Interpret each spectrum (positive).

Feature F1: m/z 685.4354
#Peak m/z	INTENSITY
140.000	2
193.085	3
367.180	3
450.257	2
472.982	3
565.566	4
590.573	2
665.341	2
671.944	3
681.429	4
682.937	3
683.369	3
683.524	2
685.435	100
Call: Best ion formula, uncertain: C42H63NaO4P+. A better scan would help confirm this. Elutes at 9.6 min.

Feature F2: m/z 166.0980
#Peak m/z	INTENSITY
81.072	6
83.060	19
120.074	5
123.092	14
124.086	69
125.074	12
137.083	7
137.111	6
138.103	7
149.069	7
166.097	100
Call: Best ion formula, uncertain: C8H12N3O+. A better scan would help confirm this. Elutes at 9.7 min.

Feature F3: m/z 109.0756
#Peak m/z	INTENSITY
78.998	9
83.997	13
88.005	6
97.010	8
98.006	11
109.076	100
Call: Best ion formula, uncertain: C6H9N2+. Elutes at 9.7 min.

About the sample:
Species named by the depositors: Homo sapiens
Mass spectrometer: maXis
Preparation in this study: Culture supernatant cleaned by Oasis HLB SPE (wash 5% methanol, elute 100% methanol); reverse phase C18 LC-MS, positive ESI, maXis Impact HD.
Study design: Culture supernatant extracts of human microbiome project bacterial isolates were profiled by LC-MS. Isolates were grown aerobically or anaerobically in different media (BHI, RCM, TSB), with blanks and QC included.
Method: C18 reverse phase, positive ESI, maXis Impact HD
Material: culture supernatant
Setting: anaerobic
Strain: Finegoldia magna SY01
Medium: reinforced clostridial medium
Extract: SPE, 100% methanol elution
Study: HMP cultures full set
Repository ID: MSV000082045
